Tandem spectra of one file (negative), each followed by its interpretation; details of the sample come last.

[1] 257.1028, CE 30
(55.970 385)
(87.009 664) "C3H3O3- (C9H14O3 lost)"
(129.991 404) "C4H2O5-•"
(153.092 967) "C9H13O2- (C3H4O4 lost)"
(257.106 1000) "C12H17O6- precursor"
Call: Ion formula probably C12H17O6-. Estimated probability 0.85. The spectrum may be mixed. RT = 7.4 min.
Chance of each structure for C12H18O6 [M-H]-: COC(=O)C(C(=O)O)C1CCOC2(CCOC2)C1 0.18; something else 0.82

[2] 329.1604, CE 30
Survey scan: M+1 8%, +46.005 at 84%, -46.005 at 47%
(59.014 1000) "C2H3O2-"
(82.892 224)
(87.008 472) "C3H3O3-"
(142.052 260)
(143.071 543) "C7H11O3- (C9H14O4 lost)"
(295.229 270)
(329.162 655) "C16H25O7- precursor"
Call: Ion formula probably C16H25O7-. A better scan would help confirm this. Estimated probability 0.71. RT = 7.4 min

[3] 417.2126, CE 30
(59.014 1000) "C2H3O2-"
(70.035 104)
(96.957 115)
(201.057 130)
Call: The ion is C20H33O9-. A better scan would help confirm this. Estimated probability 0.95. The spectrum may be mixed. RT = 7.4 min

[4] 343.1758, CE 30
(59.014 1000) "C2H3O2-"
(87.009 315) "C3H3O3-"
(87.045 365) "C4H7O2-"
(95.860 331)
(281.151 303)
(321.847 334)
Call: Ion formula probably C17H27O7-. Estimated probability 0.80. The spectrum may be mixed. RT = 7.4 min

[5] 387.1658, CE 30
(59.014 1000) "C2H3O2-"
(87.009 193) "C3H3O3-"
(90.881 169)
(95.064 182)
(141.017 528)
(143.071 217) "C7H11O3-"
(314.257 169)
Call: Ion formula probably C18H27O9-. A better scan would help confirm this. Estimated probability 0.89. The spectrum may be mixed. RT = 7.4 min

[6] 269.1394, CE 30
(72.993 1000) "C2HO3- (C12H20O2 lost)"
(74.084 829)
Call: The ion is C14H21O5-. A better scan would help confirm this. Estimated probability 0.94. The spectrum may be mixed. RT = 7.4 min

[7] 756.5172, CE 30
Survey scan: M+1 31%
(182.864 311)
(209.119 443) "C12H17O3-"
(267.233 412) "C17H31O2-"
(277.217 346) "C18H29O2-"
(291.197 1000) "C18H27O3-"
(309.206 432) "C18H29O4-"
(609.511 295) "C37H69O6- (C4H6NO3P lost)"
(756.517 577) "C41H75NO9P- precursor"
Call: Probably PE 36:3;O, C41H76NO9P, as [M-H]-. Estimated probability 0.78. RT = 7.4 min

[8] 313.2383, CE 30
(59.014 1000) "C2H3O2-"
(61.980 251)
(87.009 340) "C3H3O3-"
(121.943 225)
(304.072 265)
(313.240 750) "C18H33O4- precursor"
Call: Ion formula probably C18H33O4-. Estimated probability 0.89. The spectrum may be mixed. RT = 7.4 min

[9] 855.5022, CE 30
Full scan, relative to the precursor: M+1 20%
(241.011 417) "C6H10O8P-"
(635.373 303) "C35H56O8P-"
(729.990 361)
(855.505 1000) "C45H76O13P- precursor"
Call: Ion formula probably C45H76O13P-. Estimated probability 0.62. RT = 7.5 min

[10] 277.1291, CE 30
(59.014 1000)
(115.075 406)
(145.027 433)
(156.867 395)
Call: Ion formula probably C12H21O7-. The spectrum may be mixed. RT = 7.5 min

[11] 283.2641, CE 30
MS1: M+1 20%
(59.014 7) "C2H3O2-"
(83.050 7) "C5H7O-"
(201.025 9)
(283.264 1000) "C18H35O2- precursor"
Call: Ion formula probably C18H35O2-. Estimated probability 0.79. RT = 7.5 min

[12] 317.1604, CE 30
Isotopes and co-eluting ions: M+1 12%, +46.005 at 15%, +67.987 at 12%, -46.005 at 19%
(57.035 154) "C3H5O-"
(59.014 1000) "C2H3O2-"
(87.009 299) "C3H3O3-"
(99.045 443) "C5H7O2-"
(113.061 196) "C6H9O2-"
(123.870 129)
(234.977 217)
(235.974 219)
(257.140 168) "C13H21O5- (C2H4O2 lost)"
(317.160 286) "C15H25O7- precursor"
Call: Ion formula probably C15H25O7-. Estimated probability 0.84. RT = 7.5 min

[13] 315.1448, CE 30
(59.014 1000) "C2H3O2-"
(87.009 192) "C3H3O3-"
(95.050 130) "C6H7O-"
(138.950 155)
(190.822 148)
(309.726 132)
(315.142 163) "C15H23O7- precursor"
Call: The ion is C15H23O7-. A better scan would help confirm this. Estimated probability 0.93. The spectrum may be mixed. RT = 7.5 min

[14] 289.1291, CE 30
(57.035 108) "C3H5O-"
(59.014 1000) "C2H3O2-"
(111.043 97)
(113.061 123) "C6H9O2- (C7H12O5 lost)"
(182.866 109)
(228.973 112)
(289.130 151) "C13H21O7- precursor"
Call: Ion formula probably C13H21O7-. Estimated probability 0.80. The spectrum may be mixed. RT = 7.5 min

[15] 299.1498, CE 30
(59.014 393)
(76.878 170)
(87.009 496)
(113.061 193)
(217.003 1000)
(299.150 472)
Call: Ion formula probably C15H23O6-. A better scan would help confirm this. The spectrum may be mixed. RT = 7.5 min

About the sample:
Sample origin: Caenorhabditis elegans
Instrument: Thermo Orbitrap ID-X Tribrid
Preparation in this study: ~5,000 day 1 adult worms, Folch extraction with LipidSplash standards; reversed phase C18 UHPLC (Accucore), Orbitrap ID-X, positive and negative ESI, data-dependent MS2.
Run details: medium: NGM plates with OP50, 51 mM NaCl; genotype: osm-8(dr170) mutant; material: whole worms (day 1 adults); method: negative mode lipidomics, C18; time: day 1 adult
Dataset: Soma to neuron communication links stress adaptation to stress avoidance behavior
